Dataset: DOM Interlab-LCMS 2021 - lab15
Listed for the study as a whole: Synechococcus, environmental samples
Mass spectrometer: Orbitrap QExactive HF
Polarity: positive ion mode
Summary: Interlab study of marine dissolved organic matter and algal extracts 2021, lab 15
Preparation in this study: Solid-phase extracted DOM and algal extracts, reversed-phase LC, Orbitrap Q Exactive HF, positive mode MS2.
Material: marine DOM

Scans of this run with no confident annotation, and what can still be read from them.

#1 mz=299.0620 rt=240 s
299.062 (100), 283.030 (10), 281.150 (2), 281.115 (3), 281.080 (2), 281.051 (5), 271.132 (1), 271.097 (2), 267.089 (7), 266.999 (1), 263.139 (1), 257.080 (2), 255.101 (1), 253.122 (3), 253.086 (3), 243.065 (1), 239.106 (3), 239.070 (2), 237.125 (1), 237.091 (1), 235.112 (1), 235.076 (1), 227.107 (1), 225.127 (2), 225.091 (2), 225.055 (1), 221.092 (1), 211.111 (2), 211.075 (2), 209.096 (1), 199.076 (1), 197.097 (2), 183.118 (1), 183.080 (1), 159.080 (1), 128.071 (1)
Mass differences fit H2O to 281.051.

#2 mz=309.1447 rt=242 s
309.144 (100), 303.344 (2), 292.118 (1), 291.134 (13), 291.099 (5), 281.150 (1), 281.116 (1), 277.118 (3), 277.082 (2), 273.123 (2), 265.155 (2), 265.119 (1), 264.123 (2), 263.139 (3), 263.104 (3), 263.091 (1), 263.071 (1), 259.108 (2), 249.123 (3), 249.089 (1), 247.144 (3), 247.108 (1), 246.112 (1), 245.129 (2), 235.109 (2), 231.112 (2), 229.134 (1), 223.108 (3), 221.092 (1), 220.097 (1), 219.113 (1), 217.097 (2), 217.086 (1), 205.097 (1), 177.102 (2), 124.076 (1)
Tentative composition C15H21N2O5+.

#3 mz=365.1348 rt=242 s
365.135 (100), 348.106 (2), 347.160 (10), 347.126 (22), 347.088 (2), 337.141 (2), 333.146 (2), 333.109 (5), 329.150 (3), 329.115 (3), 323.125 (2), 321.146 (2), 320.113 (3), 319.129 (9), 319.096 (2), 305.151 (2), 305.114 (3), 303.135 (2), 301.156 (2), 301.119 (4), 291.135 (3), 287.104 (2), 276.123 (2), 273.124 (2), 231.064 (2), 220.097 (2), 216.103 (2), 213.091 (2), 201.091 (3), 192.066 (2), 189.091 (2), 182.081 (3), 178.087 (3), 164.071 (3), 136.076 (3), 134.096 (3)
Mass differences fit H2O to 347.126, CH4O to 333.109, CH2O2 to 319.129, CH2O2 + H2O to 301.119. Fragments with one fitting formula: 136.076 C8H10NO+, 134.096 C9H12N+.

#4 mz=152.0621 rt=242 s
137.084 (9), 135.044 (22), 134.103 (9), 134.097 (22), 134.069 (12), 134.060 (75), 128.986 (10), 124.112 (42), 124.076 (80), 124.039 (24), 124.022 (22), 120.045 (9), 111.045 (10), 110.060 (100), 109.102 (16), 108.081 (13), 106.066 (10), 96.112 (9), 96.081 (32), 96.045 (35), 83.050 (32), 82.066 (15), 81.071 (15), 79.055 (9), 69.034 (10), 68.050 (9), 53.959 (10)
Unassigned.

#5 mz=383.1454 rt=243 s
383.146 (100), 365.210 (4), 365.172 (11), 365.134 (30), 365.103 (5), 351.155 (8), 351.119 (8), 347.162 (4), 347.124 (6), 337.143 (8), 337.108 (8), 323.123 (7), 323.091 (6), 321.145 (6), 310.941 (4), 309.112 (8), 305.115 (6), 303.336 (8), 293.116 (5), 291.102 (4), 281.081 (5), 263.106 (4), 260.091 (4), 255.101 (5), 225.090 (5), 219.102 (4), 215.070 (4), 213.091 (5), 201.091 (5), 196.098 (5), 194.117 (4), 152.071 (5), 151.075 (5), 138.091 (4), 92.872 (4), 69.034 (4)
Mass differences fit 2 H2O to 347.124. Fragments with one fitting formula: 69.034 C4H5O+.

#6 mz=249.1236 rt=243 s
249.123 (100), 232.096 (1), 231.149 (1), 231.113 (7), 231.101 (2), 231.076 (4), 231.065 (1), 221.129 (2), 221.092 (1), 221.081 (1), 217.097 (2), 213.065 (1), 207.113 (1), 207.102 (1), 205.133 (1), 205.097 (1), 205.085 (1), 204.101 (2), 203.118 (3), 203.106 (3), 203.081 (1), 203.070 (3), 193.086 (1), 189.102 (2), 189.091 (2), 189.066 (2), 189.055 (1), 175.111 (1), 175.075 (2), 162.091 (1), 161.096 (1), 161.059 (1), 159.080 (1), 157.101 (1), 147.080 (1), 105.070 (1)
Ion formula C13H17N2O3+; adduct and structure open.

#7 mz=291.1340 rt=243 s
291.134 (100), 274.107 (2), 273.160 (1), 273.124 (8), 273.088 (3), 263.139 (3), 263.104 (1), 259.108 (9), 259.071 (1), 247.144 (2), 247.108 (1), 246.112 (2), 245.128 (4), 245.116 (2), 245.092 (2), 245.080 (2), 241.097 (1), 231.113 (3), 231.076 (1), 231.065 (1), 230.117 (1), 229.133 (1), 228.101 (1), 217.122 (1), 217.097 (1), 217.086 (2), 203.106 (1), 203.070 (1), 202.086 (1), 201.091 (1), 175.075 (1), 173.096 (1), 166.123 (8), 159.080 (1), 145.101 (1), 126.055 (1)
Ion formula C15H19N2O4+; adduct and structure open.
Annotated peaks: m/z 126.055 C6H8NO2+; m/z 145.101 C11H13+; m/z 159.080 C11H11O+; m/z 166.123 C10H16NO+; m/z 173.096 C12H13O+; m/z 175.075 C11H11O2+; m/z 217.086 C13H13O3+; m/z 217.097 C12H13N2O2+; m/z 231.076 C12H11N2O3+; m/z 231.113 C13H15N2O2+; m/z 245.092 C13H13N2O3+; m/z 245.128 C14H17N2O2+; m/z 247.108 C13H15N2O3+; m/z 263.104 C13H15N2O4+; m/z 263.139 C14H19N2O3+; m/z 273.124 C15H17N2O3+; m/z 274.107 C15H16NO4+; m/z 291.134 C15H19N2O4+ precursor

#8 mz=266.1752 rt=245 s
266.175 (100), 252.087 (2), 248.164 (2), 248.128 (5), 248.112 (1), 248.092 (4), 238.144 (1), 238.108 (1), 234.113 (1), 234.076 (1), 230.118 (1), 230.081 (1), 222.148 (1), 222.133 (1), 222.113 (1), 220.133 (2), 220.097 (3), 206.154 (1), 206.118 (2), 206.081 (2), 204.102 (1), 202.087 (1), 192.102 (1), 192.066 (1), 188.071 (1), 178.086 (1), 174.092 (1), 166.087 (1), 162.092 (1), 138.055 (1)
Tentative composition C15H24NO3+.

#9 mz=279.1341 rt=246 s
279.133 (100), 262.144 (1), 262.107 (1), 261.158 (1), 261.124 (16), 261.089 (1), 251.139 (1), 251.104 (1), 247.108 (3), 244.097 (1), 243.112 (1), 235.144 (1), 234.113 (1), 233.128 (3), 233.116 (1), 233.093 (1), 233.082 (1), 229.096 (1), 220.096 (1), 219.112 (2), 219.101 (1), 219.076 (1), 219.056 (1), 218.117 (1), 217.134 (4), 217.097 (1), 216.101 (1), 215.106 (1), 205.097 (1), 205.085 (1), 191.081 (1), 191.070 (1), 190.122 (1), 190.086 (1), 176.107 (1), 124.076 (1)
Tentative composition C14H19N2O4+.
Annotated peaks: m/z 124.076 C7H10NO+; m/z 205.097 C11H13N2O2+; m/z 217.134 C13H17N2O+; m/z 233.082 C13H13O4+; m/z 233.093 C12H13N2O3+; m/z 234.113 C13H16NO3+; m/z 235.144 C13H19N2O2+; m/z 247.108 C13H15N2O3+; m/z 251.104 C12H15N2O4+; m/z 261.124 C14H17N2O3+; m/z 262.107 C14H16NO4+; m/z 279.133 C14H19N2O4+ precursor

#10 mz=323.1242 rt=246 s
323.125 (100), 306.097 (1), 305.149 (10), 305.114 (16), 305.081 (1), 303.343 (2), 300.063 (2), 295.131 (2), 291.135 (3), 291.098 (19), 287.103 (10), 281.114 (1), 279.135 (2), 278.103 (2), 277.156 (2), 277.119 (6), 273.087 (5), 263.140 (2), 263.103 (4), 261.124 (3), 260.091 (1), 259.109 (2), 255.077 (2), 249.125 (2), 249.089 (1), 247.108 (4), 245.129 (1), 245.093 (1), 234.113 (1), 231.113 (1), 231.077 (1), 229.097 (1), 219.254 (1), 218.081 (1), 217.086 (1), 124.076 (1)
Tentative composition C15H19N2O6+.
Annotated peaks: m/z 124.076 C7H10NO+; m/z 217.086 C13H13O3+; m/z 218.081 C12H12NO3+; m/z 229.097 C13H13N2O2+; m/z 231.077 C12H11N2O3+; m/z 231.113 C13H15N2O2+; m/z 234.113 C13H16NO3+; m/z 245.093 C13H13N2O3+; m/z 245.129 C14H17N2O2+; m/z 247.108 C13H15N2O3+; m/z 249.125 C13H17N2O3+; m/z 255.077 C14H11N2O3+; m/z 259.109 C14H15N2O3+; m/z 261.124 C14H17N2O3+; m/z 263.103 C13H15N2O4+; m/z 277.119 C14H17N2O4+; m/z 278.103 C14H16NO5+; m/z 279.135 C14H19N2O4+; m/z 281.114 C13H17N2O5+; m/z 287.103 C15H15N2O4+; m/z 291.098 C14H15N2O5+; m/z 295.131 C14H19N2O5+; m/z 305.114 C15H17N2O5+; m/z 306.097 C15H16NO6+; m/z 323.125 C15H19N2O6+ precursor

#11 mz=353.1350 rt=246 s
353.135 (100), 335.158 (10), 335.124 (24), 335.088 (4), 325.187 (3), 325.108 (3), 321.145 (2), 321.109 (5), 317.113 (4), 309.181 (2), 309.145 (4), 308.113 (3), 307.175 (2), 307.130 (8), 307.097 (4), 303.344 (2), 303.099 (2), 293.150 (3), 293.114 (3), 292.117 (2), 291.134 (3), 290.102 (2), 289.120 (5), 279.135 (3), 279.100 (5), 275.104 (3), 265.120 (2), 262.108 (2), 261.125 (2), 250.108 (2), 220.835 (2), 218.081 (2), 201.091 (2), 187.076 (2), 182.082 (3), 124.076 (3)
Tentative composition C16H21N2O7+.
Annotated peaks: m/z 124.076 C7H10NO+; m/z 182.082 C9H12NO3+; m/z 187.076 C12H11O2+; m/z 201.091 C13H13O2+; m/z 218.081 C12H12NO3+; m/z 250.108 C13H16NO4+; m/z 261.125 C14H17N2O3+; m/z 262.108 C14H16NO4+; m/z 275.104 C14H15N2O4+; m/z 279.100 C13H15N2O5+; m/z 279.135 C14H19N2O4+; m/z 289.120 C15H17N2O4+; m/z 291.134 C15H19N2O4+; m/z 293.114 C14H17N2O5+; m/z 303.099 C15H15N2O5+; m/z 307.130 C15H19N2O5+; m/z 309.145 C15H21N2O5+; m/z 321.109 C15H17N2O6+; m/z 335.124 C16H19N2O6+; m/z 353.135 C16H21N2O7+ precursor

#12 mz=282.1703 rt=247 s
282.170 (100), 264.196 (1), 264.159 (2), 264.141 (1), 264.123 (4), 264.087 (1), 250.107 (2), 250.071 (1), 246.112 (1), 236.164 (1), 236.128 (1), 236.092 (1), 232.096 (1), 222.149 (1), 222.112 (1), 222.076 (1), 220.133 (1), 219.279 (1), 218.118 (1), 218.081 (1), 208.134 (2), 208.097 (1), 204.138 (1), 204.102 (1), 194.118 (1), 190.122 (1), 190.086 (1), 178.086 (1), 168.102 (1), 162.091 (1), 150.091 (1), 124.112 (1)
C15H24NO4+; most likely C15H23NO4 as [M+H]+. No structure assigned.

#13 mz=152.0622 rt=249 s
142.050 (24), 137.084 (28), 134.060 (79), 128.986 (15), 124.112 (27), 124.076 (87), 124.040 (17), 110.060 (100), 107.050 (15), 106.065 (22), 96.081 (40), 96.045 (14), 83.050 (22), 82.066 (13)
Unknown.

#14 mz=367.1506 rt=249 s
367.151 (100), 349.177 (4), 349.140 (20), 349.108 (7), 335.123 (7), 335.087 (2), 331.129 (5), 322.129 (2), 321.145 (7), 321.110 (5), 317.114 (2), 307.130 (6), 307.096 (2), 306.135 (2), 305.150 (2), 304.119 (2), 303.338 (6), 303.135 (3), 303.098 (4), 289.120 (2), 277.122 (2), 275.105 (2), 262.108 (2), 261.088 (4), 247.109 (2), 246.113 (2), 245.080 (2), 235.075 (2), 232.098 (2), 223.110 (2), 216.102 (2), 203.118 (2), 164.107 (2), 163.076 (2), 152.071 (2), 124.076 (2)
C17H23N2O7+; most likely C17H22N2O7 as [M+H]+. No structure assigned. A better scan would help confirm this.
Annotated peaks: m/z 124.076 C7H10NO+; m/z 152.071 C8H10NO2+; m/z 163.076 C10H11O2+; m/z 164.107 C10H14NO+; m/z 203.118 C12H15N2O+; m/z 216.102 C13H14NO2+; m/z 232.098 C13H14NO3+; m/z 235.075 C16H11O2+; m/z 246.113 C14H16NO3+; m/z 247.109 C13H15N2O3+; m/z 261.088 C13H13N2O4+; m/z 262.108 C14H16NO4+; m/z 289.120 C15H17N2O4+; m/z 303.098 C15H15N2O5+; m/z 303.135 C16H19N2O4+; m/z 304.119 C16H18NO5+; m/z 305.150 C16H21N2O4+; m/z 306.135 C16H20NO5+; m/z 307.130 C15H19N2O5+; m/z 317.114 C16H17N2O5+; m/z 321.110 C15H17N2O6+; m/z 321.145 C16H21N2O5+; m/z 322.129 C16H20NO6+; m/z 331.129 C17H19N2O5+; m/z 349.140 C17H21N2O6+; m/z 367.151 C17H23N2O7+ precursor

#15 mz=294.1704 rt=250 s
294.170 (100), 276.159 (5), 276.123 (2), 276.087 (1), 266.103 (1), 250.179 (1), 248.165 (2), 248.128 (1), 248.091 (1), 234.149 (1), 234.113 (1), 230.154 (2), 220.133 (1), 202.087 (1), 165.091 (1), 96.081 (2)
Ion formula C16H24NO4+; adduct and structure open.
